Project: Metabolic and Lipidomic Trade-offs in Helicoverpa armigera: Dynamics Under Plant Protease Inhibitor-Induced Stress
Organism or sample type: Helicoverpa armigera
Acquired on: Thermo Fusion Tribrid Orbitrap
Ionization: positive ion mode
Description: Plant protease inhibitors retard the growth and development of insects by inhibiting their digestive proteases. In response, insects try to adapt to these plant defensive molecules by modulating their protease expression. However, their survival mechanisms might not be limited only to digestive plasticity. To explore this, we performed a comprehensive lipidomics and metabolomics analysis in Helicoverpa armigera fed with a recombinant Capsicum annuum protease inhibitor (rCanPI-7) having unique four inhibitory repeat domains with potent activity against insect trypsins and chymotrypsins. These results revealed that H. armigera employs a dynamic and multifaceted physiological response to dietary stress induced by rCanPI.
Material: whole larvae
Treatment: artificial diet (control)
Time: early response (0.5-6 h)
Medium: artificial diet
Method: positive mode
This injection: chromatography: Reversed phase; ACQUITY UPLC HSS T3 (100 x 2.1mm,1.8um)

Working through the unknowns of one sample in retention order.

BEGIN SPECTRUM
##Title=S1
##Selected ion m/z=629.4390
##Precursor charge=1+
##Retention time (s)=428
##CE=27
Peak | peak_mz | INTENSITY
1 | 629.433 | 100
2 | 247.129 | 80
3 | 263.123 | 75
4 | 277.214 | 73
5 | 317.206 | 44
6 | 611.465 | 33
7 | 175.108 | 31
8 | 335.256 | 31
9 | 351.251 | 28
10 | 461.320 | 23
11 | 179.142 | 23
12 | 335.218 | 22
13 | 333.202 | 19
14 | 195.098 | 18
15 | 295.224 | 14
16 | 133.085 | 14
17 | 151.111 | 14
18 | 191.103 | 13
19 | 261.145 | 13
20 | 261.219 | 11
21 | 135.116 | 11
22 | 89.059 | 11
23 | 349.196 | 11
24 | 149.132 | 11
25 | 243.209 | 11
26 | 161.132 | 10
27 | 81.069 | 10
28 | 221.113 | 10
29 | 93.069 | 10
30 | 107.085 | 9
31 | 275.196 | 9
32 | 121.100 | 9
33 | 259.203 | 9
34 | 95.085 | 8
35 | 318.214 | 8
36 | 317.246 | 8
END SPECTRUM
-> Fragments with one fitting formula: 161.132 C12H17+, 151.111 C10H15O+, 149.132 C11H17+, 135.116 C10H15+, 133.085 C6H13O3+, 93.069 C7H9+, 89.059 C4H9O2+, 81.069 C6H9+. Possible markers: 133.085 (polyethylene glycol unit). Formula: undetermined. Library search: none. The spectrum may be mixed.

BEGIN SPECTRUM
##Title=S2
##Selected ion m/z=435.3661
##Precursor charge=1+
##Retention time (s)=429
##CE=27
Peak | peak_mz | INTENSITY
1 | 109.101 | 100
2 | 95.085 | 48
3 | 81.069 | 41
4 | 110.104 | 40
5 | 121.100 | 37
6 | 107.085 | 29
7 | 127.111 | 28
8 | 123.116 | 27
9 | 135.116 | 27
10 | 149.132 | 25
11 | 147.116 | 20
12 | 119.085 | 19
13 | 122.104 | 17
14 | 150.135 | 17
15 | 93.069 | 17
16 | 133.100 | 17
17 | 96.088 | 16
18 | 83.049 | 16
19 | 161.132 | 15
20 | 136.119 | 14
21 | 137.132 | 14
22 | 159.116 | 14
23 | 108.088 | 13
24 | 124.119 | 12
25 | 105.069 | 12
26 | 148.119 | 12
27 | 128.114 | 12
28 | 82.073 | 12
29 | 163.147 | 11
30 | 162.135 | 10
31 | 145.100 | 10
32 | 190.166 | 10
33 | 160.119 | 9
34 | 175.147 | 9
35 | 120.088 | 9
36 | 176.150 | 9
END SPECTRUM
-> C27H48NO3+; most likely C27H44O3 as [M+NH4]+. No structure assigned. The selected precursor is its M+1 isotope peak. (p = 0.88)

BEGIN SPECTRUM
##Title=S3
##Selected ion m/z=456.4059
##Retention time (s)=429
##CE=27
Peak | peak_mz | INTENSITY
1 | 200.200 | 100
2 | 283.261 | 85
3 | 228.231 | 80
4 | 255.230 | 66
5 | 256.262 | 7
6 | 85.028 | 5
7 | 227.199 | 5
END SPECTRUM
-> Fragments with one fitting formula: 85.028 C4H5O2+. Formula candidates: C27H54NO4+ (score 0.71, explains 100%). The first would be C27H53NO4 as [M+H]+. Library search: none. The spectrum may be mixed.

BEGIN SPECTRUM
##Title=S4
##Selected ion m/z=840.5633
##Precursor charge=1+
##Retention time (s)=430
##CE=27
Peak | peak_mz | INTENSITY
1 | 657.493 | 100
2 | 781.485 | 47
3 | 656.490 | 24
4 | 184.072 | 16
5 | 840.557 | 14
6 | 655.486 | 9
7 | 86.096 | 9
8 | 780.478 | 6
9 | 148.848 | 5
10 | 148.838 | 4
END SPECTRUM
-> Neutral losses: C3H9N to 781.485. Fragments with one fitting formula: 86.096 C5H12N+. Formula: undetermined. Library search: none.

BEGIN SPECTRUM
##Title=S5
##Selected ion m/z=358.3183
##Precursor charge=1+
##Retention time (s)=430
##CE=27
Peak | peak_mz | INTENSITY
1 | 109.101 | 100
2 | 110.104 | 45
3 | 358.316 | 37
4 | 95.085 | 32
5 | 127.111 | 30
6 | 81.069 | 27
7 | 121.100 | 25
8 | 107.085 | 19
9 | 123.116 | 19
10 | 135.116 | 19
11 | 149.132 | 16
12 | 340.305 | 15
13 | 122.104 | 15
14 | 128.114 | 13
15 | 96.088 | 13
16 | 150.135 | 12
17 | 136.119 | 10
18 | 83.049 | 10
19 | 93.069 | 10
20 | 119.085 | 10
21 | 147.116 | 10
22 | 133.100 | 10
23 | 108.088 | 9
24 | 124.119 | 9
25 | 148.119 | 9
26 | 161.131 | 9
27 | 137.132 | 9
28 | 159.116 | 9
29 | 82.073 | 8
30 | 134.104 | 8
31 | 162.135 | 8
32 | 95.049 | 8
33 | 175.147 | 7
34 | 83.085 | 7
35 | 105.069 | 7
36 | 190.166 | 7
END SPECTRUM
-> Neutral losses: H2O to 340.305. Composition C25H41O+; not identified further. The selected precursor is its M+1 isotope peak. (p = 0.97)

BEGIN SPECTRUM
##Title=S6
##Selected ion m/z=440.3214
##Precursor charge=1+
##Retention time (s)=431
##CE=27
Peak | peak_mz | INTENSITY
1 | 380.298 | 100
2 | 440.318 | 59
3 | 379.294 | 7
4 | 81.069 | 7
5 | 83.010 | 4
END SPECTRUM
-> Neutral losses: C2H4O2 to 380.298. Composition C27H44NaO3+; not identified further. The selected precursor is its M+1 isotope peak.

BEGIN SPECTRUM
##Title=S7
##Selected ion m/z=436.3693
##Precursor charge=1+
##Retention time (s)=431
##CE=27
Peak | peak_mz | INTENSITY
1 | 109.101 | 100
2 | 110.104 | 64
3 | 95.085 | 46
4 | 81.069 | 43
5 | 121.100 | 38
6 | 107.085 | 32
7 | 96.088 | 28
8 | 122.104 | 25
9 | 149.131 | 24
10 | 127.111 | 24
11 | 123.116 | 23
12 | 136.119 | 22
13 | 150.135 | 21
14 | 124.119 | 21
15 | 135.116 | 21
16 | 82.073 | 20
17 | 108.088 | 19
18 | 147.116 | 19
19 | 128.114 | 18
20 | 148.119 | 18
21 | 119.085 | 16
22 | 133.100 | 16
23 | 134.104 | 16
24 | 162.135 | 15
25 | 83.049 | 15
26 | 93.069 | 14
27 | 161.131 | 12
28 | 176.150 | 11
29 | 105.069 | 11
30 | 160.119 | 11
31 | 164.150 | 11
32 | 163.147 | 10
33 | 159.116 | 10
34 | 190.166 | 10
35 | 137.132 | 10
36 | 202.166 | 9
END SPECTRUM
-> Fragments with one fitting formula: 149.131 C11H17+, 127.111 C8H15O+, 123.116 C9H15+, 121.100 C9H13+, 109.101 C8H13+, 107.085 C8H11+, 95.085 C7H11+, 81.069 C6H9+. Formula: undetermined. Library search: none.

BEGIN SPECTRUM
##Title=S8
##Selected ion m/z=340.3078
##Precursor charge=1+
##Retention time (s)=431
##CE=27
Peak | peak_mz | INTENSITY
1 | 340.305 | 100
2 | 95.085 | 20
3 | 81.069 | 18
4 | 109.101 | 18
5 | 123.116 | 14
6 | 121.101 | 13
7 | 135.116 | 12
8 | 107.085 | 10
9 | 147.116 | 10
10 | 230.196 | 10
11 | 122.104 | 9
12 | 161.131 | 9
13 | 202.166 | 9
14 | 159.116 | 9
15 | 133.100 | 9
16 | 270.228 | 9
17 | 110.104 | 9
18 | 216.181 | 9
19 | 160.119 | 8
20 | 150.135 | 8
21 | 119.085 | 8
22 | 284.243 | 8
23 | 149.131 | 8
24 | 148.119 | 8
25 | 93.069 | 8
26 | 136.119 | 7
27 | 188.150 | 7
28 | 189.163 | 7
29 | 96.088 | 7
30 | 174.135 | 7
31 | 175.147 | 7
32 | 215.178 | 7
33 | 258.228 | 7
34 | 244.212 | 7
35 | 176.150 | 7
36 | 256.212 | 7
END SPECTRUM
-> Neutral losses: C4H8 to 284.243. Tentative composition C25H39+. The selected precursor is its M+1 isotope peak. (p = 0.77)

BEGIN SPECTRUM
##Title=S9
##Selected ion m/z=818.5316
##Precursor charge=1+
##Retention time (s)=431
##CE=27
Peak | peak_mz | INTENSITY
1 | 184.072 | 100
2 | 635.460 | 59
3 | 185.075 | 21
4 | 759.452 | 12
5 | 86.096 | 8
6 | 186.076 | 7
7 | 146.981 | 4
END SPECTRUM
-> Fragments: 759.452 C41H69NaO9P+, 146.981 C2H5NaO4P+, 86.096 C5H12N+. Tentative composition C44H78NNaO9P+. (p = 0.83) The spectrum may be mixed.

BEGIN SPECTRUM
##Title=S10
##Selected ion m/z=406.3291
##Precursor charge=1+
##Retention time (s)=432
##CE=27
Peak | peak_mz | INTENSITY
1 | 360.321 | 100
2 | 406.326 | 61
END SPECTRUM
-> Neutral losses: CH2O2 to 360.321. C23H45NNaO3+; most likely C23H45NO3 as [M+Na]+. No structure assigned. This ion alone may not settle the call. (p = 0.86)

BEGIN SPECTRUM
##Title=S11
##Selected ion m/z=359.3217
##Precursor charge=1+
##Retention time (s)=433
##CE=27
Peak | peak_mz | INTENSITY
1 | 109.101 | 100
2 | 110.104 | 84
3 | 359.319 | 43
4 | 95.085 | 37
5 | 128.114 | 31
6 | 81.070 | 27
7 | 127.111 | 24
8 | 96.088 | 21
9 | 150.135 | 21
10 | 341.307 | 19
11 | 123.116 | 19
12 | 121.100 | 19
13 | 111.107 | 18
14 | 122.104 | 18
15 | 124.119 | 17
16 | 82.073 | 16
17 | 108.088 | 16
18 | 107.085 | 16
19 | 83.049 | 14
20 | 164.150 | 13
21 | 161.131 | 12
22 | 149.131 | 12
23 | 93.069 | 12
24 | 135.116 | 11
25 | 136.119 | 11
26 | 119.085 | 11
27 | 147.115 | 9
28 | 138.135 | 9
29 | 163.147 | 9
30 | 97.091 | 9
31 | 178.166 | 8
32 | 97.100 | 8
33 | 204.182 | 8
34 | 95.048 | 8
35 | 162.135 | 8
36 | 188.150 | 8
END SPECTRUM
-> Tentative composition C25H41O+. The selected precursor is its M+2 isotope peak. (p = 0.73)

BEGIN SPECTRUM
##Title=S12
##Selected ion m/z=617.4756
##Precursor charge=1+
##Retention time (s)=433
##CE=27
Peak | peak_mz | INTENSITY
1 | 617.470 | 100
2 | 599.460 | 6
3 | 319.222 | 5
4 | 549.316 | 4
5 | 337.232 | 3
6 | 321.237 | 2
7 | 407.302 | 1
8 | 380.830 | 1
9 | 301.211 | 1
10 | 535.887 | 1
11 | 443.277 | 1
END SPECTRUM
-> Fragment formulas: 599.460 C36H64NaO5+, 319.222 C18H32NaO3+. Tentative composition C36H66NaO6+. (p = 0.58)

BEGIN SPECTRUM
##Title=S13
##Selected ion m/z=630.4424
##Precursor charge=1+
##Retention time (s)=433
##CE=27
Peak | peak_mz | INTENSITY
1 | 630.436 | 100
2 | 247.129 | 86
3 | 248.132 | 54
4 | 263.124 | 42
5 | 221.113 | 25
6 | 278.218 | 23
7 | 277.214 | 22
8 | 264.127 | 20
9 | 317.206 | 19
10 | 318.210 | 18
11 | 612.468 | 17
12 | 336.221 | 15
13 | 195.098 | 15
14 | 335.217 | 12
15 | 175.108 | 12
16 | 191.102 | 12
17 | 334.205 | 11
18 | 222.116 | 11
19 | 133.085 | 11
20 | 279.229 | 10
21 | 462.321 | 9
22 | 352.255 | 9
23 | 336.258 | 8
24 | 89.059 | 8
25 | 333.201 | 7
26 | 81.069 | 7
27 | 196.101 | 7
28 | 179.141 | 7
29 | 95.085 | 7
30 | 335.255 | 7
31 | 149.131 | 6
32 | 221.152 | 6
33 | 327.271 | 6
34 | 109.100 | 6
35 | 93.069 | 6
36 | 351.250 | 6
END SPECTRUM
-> Fragments with one fitting formula: 149.131 C11H17+, 133.085 C6H13O3+, 109.100 C8H13+, 95.085 C7H11+, 93.069 C7H9+, 89.059 C4H9O2+, 81.069 C6H9+. Formula: undetermined. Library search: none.

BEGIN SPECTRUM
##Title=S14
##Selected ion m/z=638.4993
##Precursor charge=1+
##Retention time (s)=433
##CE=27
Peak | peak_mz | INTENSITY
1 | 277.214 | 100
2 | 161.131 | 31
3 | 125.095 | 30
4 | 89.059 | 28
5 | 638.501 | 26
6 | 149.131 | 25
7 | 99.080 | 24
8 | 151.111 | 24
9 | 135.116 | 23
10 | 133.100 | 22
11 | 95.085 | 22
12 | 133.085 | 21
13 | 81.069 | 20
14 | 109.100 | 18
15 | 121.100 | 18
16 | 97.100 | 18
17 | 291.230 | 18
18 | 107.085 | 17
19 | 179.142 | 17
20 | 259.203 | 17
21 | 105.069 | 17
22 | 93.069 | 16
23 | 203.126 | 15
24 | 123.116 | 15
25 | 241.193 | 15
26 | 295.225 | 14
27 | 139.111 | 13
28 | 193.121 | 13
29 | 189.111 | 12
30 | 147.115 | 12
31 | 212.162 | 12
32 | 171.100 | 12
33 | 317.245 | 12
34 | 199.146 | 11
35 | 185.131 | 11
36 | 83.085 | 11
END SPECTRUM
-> C37H68NO7+; most likely C37H64O7 as [M+NH4]+. No structure assigned. (p = 0.78).
Possible structures for C37H64O7 [M+NH4]+ (probability): CCCCCC1OC1CC=CCCCCCCCC(=O)OCOC(=O)CCCCCCCC1OC1CC1OC1CCCCC (in silico), p=0.13; CCCCCC=CCC1OC1CCCCCCCC(=O)OCOC(=O)CCCCCCCC1OC1CC1OC1CCCCC (in silico), p=0.05; other, p=0.82

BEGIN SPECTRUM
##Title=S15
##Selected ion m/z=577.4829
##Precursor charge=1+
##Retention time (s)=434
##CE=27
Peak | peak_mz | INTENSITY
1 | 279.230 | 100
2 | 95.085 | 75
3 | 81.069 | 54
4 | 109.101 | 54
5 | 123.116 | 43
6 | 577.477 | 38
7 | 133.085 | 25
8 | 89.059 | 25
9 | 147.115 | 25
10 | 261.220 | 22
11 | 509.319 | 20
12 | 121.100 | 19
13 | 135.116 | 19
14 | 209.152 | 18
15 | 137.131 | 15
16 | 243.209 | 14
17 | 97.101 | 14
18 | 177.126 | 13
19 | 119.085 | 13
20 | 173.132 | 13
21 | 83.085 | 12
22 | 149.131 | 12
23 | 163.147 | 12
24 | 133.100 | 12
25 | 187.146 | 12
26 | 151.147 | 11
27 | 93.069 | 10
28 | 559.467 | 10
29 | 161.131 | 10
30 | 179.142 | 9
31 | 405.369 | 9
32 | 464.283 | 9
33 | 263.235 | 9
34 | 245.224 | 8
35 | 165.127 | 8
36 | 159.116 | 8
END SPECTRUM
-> Tentative composition C36H65O5+. (p = 0.90)
